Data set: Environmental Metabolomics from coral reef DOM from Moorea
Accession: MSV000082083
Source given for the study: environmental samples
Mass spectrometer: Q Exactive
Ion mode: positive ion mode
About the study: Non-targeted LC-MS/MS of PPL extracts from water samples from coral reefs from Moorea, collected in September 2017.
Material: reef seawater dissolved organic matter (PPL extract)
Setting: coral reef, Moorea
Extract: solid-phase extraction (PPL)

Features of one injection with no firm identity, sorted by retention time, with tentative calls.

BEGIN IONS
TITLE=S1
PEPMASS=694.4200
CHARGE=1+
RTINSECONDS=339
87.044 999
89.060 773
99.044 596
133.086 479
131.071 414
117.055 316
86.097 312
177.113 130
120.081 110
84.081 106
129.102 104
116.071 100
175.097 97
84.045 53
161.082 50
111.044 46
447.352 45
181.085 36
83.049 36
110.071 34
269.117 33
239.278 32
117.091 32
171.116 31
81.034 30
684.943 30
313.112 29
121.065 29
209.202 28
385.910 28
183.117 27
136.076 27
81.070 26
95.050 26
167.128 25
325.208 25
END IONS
Tentative composition C30H64NO16+. This scan alone may not settle the call.
Fragment ions: 87.044 = C4H7O2+; 89.060 = C4H9O2+; 99.044 = C5H7O2+; 111.044 = C6H7O2+; 117.055 = C5H9O3+; 131.071 = C6H11O3+; 133.086 = C6H13O3+; 161.082 = C7H13O4+; 175.097 = C8H15O4+; 177.113 = C8H17O4+

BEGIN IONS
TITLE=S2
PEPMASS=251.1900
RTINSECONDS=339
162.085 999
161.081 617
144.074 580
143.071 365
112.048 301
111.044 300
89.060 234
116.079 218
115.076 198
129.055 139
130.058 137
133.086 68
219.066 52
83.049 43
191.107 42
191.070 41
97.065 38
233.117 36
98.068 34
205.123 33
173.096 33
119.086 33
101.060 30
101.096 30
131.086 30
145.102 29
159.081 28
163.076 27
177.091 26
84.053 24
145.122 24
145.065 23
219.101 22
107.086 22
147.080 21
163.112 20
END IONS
Unassigned.

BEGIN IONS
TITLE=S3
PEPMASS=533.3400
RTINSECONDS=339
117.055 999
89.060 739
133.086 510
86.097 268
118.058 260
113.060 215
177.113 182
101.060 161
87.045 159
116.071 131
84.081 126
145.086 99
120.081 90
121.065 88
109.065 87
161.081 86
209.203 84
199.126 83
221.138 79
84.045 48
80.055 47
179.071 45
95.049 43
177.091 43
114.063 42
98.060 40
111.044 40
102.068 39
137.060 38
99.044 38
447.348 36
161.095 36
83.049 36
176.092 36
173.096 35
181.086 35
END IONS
Fragments with one fitting formula: 145.086 C7H13O3+, 133.086 C6H13O3+, 121.065 C8H9O+, 120.081 C8H10N+, 117.055 C5H9O3+, 116.071 C5H10NO2+, 113.060 C6H9O2+, 109.065 C7H9O+, 101.060 C5H9O2+, 89.060 C4H9O2+, 87.045 C4H7O2+, 86.097 C5H12N+, 84.081 C5H10N+. Commonly read as 133.086 (polyethylene glycol unit), 89.060 (polyethylene glycol unit), 86.097 (leucine or isoleucine immonium), though other structures fit.

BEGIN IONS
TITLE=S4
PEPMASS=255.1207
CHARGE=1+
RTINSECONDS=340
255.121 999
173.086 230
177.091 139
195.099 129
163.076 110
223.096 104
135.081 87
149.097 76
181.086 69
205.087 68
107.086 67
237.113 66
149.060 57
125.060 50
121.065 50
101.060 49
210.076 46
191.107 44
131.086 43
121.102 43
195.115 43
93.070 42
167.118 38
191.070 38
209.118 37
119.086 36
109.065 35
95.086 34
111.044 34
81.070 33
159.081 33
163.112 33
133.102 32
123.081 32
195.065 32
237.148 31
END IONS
Tentative composition C11H20NaO5+. This scan alone may not settle the call.
Fragment ions: 81.070 = C6H9+; 93.070 = C7H9+; 95.086 = C7H11+; 101.060 = C5H9O2+; 107.086 = C8H11+; 109.065 = C7H9O+; 111.044 = C6H7O2+; 119.086 = C9H11+; 121.065 = C8H9O+; 121.102 = C9H13+; 123.081 = C8H11O+; 125.060 = C7H9O2+; 131.086 = C10H11+; 133.102 = C10H13+; 135.081 = C9H11O+; 149.060 = C9H9O2+; 149.097 = C10H13O+; 159.081 = C11H11O+ loss of H9NaO4; 163.076 = C10H11O2+ loss of CH9NaO3; 163.112 = C11H15O+ loss of H5NaO4; 177.091 = C11H13O2+ loss of H7NaO3; 181.086 = C10H13O3+ loss of CH7NaO2; 195.099 = C9H16NaO3+ loss of C2H4O2; 255.121 = C11H20NaO5+ precursor

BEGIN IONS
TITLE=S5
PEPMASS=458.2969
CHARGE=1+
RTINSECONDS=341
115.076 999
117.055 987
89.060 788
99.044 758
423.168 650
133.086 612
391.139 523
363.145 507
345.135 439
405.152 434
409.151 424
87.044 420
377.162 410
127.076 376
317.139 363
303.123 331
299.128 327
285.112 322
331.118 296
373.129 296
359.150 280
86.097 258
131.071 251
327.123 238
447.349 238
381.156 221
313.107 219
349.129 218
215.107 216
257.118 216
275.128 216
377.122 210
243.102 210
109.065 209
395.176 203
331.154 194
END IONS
Tentative composition C20H44NO10+. This scan alone may not settle the call. Some main peaks are unassigned, so the spectrum may be mixed.

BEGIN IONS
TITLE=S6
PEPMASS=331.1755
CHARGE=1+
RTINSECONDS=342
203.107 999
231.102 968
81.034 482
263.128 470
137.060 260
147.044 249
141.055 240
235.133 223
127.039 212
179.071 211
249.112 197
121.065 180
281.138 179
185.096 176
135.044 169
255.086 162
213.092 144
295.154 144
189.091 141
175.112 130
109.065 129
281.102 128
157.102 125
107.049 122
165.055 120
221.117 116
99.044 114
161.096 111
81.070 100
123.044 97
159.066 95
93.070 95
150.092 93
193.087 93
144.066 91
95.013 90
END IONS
Tentative composition C16H27O7+.
Fragment ions: 81.034 = C5H5O+; 81.070 = C6H9+; 93.070 = C7H9+; 95.013 = C5H3O2+; 99.044 = C5H7O2+; 107.049 = C7H7O+; 109.065 = C7H9O+; 121.065 = C8H9O+; 123.044 = C7H7O2+; 127.039 = C6H7O3+; 135.044 = C8H7O2+; 137.060 = C8H9O2+; 141.055 = C7H9O3+; 147.044 = C9H7O2+; 157.102 = C12H13+; 159.066 = C7H11O4+; 161.096 = C11H13O+; 165.055 = C9H9O3+; 175.112 = C12H15O+; 179.071 = C10H11O3+; 185.096 = C13H13O+; 203.107 = C13H15O2+; 213.092 = C14H13O2+; 221.117 = C13H17O3+; 231.102 = C14H15O3+; 235.133 = C14H19O3+ loss of C2H8O4; 249.112 = C14H17O4+ loss of C2H10O3; 263.128 = C15H19O4+ loss of CH8O3; 281.138 = C15H21O5+ loss of CH6O2; 295.154 = C16H23O5+ loss of 2 H2O

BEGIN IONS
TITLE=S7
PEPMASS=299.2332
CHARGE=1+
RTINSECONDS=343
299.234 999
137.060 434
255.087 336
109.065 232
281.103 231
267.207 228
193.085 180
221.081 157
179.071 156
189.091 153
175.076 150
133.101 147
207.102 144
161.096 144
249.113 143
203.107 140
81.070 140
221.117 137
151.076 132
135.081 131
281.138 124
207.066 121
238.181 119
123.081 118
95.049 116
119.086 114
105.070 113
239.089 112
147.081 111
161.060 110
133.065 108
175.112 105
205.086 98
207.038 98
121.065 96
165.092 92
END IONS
Precursor loses CH4O to 267.207. Fragments with one fitting formula: 135.081 C9H11O+, 133.101 C10H13+, 123.081 C8H11O+, 121.065 C8H9O+, 119.086 C9H11+, 109.065 C7H9O+, 105.070 C8H9+, 95.049 C6H7O+, 81.070 C6H9+.

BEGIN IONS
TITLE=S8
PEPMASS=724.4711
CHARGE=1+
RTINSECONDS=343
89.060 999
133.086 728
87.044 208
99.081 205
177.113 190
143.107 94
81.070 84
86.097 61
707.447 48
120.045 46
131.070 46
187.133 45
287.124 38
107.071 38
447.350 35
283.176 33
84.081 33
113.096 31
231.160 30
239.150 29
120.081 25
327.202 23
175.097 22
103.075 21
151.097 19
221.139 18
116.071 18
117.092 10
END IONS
Tentative composition C32H70NO16+.
Chance of each structure for C32H66O16 [M+NH4]+: OCCOCCOCCOCCOCCOCCOCCOCCCCOCCOCCOCCOCCOCCOCCOCCO (in silico) (0.11); CCOCCOCCOCCOCCOCCOCCOCCOCCOCCOCCOCCOCCOCCOCCOCCO (0.04); something else (0.85)
Fragment ions: 81.070 = C6H9+; 87.044 = C4H7O2+; 89.060 = C4H9O2+; 99.081 = C6H11O+; 131.070 = C6H11O3+; 133.086 = C6H13O3+; 143.107 = C8H15O2+; 177.113 = C8H17O4+; 187.133 = C10H19O3+

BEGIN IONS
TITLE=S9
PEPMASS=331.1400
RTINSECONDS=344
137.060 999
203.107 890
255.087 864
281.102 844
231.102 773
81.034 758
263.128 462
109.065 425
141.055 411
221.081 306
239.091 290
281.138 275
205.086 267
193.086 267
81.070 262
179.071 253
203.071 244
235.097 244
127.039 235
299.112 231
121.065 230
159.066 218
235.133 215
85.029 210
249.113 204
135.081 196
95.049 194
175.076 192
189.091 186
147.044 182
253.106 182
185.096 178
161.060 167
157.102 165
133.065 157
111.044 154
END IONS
C15H23O8+; most likely C15H22O8 as [M+H]+. No structure assigned.
Fragment ions: 81.034 = C5H5O+; 81.070 = C6H9+; 85.029 = C4H5O2+; 95.049 = C6H7O+; 109.065 = C7H9O+; 111.044 = C6H7O2+; 121.065 = C8H9O+; 127.039 = C6H7O3+; 133.065 = C9H9O+; 135.081 = C9H11O+; 137.060 = C8H9O2+; 141.055 = C7H9O3+; 147.044 = C9H7O2+; 157.102 = C12H13+; 159.066 = C7H11O4+; 161.060 = C10H9O2+; 175.076 = C11H11O2+; 179.071 = C10H11O3+; 185.096 = C13H13O+; 189.091 = C12H13O2+; 193.086 = C11H13O3+; 203.071 = C12H11O3+; 203.107 = C13H15O2+; 205.086 = C12H13O3+; 221.081 = C12H13O4+; 231.102 = C14H15O3+; 235.097 = C13H15O4+ loss of C2H8O4; 235.133 = C14H19O3+ loss of CH4O5; 239.091 = C12H15O5+ loss of C3H8O3; 249.113 = C14H17O4+ loss of CH6O4; 255.087 = C12H15O6+ loss of C3H8O2; 281.102 = C14H17O6+ loss of CH6O2; 299.112 = C14H19O7+ loss of CH4O

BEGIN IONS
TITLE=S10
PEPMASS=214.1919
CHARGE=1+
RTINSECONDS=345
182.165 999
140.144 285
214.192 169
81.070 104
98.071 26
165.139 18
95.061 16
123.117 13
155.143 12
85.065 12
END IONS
C11H24N3O+; most likely C11H23N3O as [M+H]+. No structure assigned. This scan alone may not settle the call.
Fragment ions: 81.070 = C6H9+; 140.144 = C9H18N+ loss of C2H6N2O; 182.165 = C10H20N3+ loss of CH4O; 214.192 = C11H24N3O+ precursor

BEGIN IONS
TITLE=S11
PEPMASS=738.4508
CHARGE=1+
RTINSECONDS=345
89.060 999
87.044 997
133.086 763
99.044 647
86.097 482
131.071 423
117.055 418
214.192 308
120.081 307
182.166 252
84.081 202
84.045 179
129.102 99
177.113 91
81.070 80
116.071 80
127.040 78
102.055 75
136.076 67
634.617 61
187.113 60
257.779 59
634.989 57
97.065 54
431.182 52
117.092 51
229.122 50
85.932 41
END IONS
Tentative composition C32H68NO17+. This scan alone may not settle the call.
Fragment ions: 81.070 = C6H9+; 87.044 = C4H7O2+; 89.060 = C4H9O2+; 97.065 = C6H9O+; 99.044 = C5H7O2+; 117.055 = C5H9O3+; 117.092 = C6H13O2+; 127.040 = C6H7O3+; 131.071 = C6H11O3+; 133.086 = C6H13O3+; 177.113 = C8H17O4+; 187.113 = C13H15O+; 229.122 = C15H17O2+

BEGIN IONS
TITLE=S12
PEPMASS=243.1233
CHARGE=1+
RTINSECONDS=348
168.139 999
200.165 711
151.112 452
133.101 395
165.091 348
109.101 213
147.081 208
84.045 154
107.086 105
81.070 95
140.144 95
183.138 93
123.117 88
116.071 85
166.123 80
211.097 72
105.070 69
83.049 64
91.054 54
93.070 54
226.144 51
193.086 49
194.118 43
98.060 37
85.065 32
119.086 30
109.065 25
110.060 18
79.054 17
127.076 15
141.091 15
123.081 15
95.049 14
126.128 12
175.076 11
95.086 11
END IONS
Ion formula C12H19O5+; adduct and structure open. This ion alone may not settle the call.

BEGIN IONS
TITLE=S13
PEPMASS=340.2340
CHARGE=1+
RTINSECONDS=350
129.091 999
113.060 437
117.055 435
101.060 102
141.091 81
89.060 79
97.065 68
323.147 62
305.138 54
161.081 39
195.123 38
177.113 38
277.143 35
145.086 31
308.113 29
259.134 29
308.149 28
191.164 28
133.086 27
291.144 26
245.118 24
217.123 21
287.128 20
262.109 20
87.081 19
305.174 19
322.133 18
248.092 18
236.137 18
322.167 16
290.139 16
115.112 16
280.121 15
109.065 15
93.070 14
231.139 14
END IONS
C15H34NO7+; most likely C15H30O7 as [M+NH4]+. No structure assigned. This scan alone may not settle the call.
Fragment ions: 89.060 = C4H9O2+; 97.065 = C6H9O+; 101.060 = C5H9O2+; 113.060 = C6H9O2+; 117.055 = C5H9O3+; 129.091 = C7H13O2+; 141.091 = C8H13O2+

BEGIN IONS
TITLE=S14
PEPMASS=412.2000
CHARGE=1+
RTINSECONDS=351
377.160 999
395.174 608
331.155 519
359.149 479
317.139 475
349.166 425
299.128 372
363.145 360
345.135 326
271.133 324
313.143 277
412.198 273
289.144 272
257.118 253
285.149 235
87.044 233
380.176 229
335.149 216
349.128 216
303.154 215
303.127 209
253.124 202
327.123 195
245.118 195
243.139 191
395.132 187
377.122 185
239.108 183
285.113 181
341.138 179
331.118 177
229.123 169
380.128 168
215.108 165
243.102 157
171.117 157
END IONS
Precursor loses NH3 to 395.174. Fragments with one fitting formula: 171.117 C13H15+, 87.044 C4H7O2+.

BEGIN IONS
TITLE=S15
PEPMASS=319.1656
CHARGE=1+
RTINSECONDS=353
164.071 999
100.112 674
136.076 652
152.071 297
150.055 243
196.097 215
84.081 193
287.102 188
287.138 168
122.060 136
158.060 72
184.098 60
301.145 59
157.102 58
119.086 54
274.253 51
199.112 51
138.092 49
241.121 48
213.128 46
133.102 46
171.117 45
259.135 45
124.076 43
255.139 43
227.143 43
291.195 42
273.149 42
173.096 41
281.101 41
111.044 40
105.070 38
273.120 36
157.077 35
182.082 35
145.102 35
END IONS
C17H23N2O4+; most likely C17H22N2O4 as [M+H]+. No structure assigned.
Fragment ions: 84.081 = C5H10N+; 100.112 = C6H14N+; 111.044 = C6H7O2+; 119.086 = C9H11+; 122.060 = C7H8NO+; 124.076 = C7H10NO+; 133.102 = C10H13+; 136.076 = C8H10NO+; 138.092 = C8H12NO+; 150.055 = C8H8NO2+; 152.071 = C8H10NO2+; 157.102 = C12H13+; 158.060 = C10H8NO+; 164.071 = C9H10NO2+; 171.117 = C13H15+; 173.096 = C12H13O+; 184.098 = C9H14NO3+; 196.097 = C10H14NO3+; 199.112 = C14H15O+; 213.128 = C15H17O+; 227.143 = C16H19O+ loss of CH4N2O3

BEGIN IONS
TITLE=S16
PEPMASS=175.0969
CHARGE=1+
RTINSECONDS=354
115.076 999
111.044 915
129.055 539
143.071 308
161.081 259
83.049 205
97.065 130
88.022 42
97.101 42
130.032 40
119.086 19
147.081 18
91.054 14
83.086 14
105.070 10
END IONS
Likely Dimethyl adipate, COC(=O)CCCCC(=O)OC (C8H14O4, [M+H]+).
Chance of each structure for C8H14O4 [M+H]+: Dimethyl adipate, COC(=O)CCCCC(=O)OC (0.75); something else (0.25)
Fragment ions: 83.049 = C5H7O+ loss of C3H8O3; 97.065 = C6H9O+ loss of C2H6O3; 97.101 = C7H13+ loss of CH2O4; 111.044 = C6H7O2+ loss of C2H8O2; 115.076 = C6H11O2+ (piece *CCCCC(=O)OC); 129.055 = C6H9O3+ loss of C2H6O; 143.071 = C7H11O3+ loss of CH4O; 161.081 = C7H13O4+ loss of CH2
